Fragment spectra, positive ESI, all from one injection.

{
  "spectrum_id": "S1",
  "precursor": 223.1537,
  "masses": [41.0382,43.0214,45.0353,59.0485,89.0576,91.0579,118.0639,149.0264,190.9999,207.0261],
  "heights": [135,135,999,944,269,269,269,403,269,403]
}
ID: Ion formula probably C10H23O5+. A better scan would help confirm this. Much of the strong signal is not assigned to this ion. Retention time: 0.7 min.

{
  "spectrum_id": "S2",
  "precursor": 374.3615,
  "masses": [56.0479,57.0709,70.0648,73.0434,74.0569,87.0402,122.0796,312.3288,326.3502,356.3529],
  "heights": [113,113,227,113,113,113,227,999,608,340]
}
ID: Losses from the precursor: H2O to 356.3529. Small ions: 122.0796 C4H12NO3+, 70.0648 C4H8N+, 57.0709 C4H9+, 56.0479 C3H6N+. Commonly read as 70.0648 (proline immonium), though other structures fit. No formula scored well. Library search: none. Retention time: 0.7 min.

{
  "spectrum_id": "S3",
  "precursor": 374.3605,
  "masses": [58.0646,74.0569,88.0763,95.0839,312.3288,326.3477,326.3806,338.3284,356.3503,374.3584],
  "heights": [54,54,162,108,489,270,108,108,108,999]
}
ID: Losses from the precursor: H2O to 356.3503. Small ions: 88.0763 C4H10NO+, 58.0646 C3H8N+. No formula scored well. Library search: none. Retention time: 0.7 min.

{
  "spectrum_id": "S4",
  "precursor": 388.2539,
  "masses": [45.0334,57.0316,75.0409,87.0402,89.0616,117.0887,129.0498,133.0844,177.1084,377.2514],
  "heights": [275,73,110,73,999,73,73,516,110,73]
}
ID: Composition C16H38NO9+; not identified further. A better scan would help confirm this. Much of the strong signal is not assigned to this ion. Retention time: 0.7 min.

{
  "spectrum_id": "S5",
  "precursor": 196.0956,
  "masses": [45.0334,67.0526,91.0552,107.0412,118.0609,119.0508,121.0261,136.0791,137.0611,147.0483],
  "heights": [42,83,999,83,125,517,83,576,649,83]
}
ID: Composition C10H14NO3+; not identified further. Class: Carboxylic acids and derivatives. A better scan would help confirm this. Retention time: 0.7 min.
Peak formulas, by exact mass: 137.0611 C8H9O2+ loss of C2H5NO | 91.0552 C7H7+ loss of C3H7NO3 | 45.0334 C2H5O+ loss of C8H9NO2

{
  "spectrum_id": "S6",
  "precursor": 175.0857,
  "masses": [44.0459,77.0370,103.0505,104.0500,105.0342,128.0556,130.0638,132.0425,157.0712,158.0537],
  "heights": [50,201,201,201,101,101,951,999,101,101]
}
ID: Ion C10H11N2O+, likely [M+H]+ of C10H10N2O; structure open. The spectrum may be mixed. Retention time: 0.7 min.

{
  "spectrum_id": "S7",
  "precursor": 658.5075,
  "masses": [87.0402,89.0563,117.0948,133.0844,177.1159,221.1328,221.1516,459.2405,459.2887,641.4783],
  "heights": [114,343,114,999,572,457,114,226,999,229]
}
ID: Ion formula probably C33H72NO11+. Retention time: 0.7 min.
Peak formulas, by exact mass: 641.4783 C33H69O11+ loss of NH3 | 221.1516 C14H21O2+ | 221.1328 C17H17+ | 133.0844 C6H13O3+

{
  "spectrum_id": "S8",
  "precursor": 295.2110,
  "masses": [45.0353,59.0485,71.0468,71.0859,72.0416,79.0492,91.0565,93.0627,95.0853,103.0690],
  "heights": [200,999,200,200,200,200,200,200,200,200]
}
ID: Ion formula probably C14H31O6+. A better scan would help confirm this. Retention time: 0.7 min.
Peak formulas, by exact mass: 95.0853 C7H11+ | 71.0859 C5H11+ | 59.0485 C3H7O+

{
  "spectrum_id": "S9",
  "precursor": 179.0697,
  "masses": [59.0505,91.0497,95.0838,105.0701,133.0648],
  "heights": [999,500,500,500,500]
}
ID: Ion C10H11O3+, likely [M+H]+ of C10H10O3; structure open. Retention time: 0.7 min.
Ranked candidates: 2-Oxo-4-phenylbutyric acid, O=C(O)C(=O)CCc1ccccc1 as [M+H]+: 41% | 4-oxatricyclo[5.2.2.02,6]undec-2(6)-ene-3,5-dione, O=C1OC(=O)C2=C1C1CCC2CC1 as [M+H]+: 6% | CC=C1COC(O)C2=C1CCOC2=O as [M+H-H2O]+: 4% | not listed: 49%
Peak formulas, by exact mass: 133.0648 C9H9O+ loss of CH2O2 | 105.0701 C8H9+ loss of C2H2O3 | 59.0505 C3H7O+ loss of C7H4O2

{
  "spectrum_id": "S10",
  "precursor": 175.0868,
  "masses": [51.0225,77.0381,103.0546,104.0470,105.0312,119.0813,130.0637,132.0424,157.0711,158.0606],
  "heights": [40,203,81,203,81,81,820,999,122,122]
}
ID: Ion C10H11N2O+, likely [M+H]+ of C10H10N2O; structure open. Much of the strong signal is not assigned to this ion. The spectrum may be mixed. Retention time: 0.7 min.

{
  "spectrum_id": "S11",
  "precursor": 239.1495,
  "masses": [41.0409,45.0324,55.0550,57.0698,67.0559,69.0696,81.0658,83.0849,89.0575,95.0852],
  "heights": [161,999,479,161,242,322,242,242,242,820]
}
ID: [M+H]+ of C10H22O6; best candidate, uncertain: pentaethylene glycol, OCCOCCOCCOCCOCCO. Class: Organooxygen compounds. A better scan would help confirm this. Retention time: 0.7 min.
Ranked candidates for C10H22O6 [M+H]+: pentaethylene glycol, OCCOCCOCCOCCOCCO: 70% | not listed: 30%
Peak formulas, by exact mass: 95.0852 C7H11+ loss of C3H12O6 | 83.0849 C6H11+ loss of C4H12O6 | 69.0696 C5H9+ loss of C5H14O6 | 57.0698 C4H9+ loss of C6H14O6 | 55.0550 C4H7+ loss of C6H16O6 | 45.0324 C2H5O+ loss of C8H18O5

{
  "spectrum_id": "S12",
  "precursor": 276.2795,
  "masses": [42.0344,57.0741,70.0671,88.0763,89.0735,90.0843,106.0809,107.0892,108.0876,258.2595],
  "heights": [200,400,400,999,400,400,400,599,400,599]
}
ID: Small ions: 42.0344 C2H4N+. No formula scored well. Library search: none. Retention time: 0.7 min.

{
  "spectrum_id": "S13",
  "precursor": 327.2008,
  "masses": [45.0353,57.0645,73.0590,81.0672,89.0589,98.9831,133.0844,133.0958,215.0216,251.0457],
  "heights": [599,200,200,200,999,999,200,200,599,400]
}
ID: Ion formula probably C14H31O8+. Much of the strong signal is not assigned to this ion. Retention time: 0.7 min.

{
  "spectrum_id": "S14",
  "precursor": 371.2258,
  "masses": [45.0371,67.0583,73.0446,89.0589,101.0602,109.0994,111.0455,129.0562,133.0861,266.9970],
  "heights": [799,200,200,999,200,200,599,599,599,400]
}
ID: Ion formula probably C16H35O9+. This ion alone may not settle the call. Much of the strong signal is not assigned to this ion. Retention time: 0.7 min.

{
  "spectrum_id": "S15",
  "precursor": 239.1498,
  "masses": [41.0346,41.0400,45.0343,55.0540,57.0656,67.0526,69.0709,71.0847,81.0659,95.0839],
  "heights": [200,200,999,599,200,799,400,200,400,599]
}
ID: [M+H]+ of C10H22O6; best candidate, uncertain: pentaethylene glycol, OCCOCCOCCOCCOCCO. Class: Organooxygen compounds. A better scan would help confirm this. The spectrum may be mixed. Retention time: 0.7 min.
Ranked candidates for C10H22O6 [M+H]+: pentaethylene glycol, OCCOCCOCCOCCOCCO: 70% | not listed: 30%
Peak formulas, by exact mass: 95.0839 C7H11+ loss of C3H12O6 | 71.0847 C5H11+ loss of C5H12O6 | 69.0709 C5H9+ loss of C5H14O6 | 55.0540 C4H7+ loss of C6H16O6 | 45.0343 C2H5O+ loss of C8H18O5 | 41.0400 C3H5+ loss of C7H18O6

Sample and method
Sample origin: Homo sapiens
Instrument: ABI Sciex 6600 TripleTOF
Sample: material: Cultured cells; strain: PLC/PRF/5 (PLC) hepatocellular carcinoma cell line; genotype: circLARP2 knockout; chromatography: HILIC; ACQUITY UPLC BEH Amide (100 x 2.1mm,1.7um)
Project: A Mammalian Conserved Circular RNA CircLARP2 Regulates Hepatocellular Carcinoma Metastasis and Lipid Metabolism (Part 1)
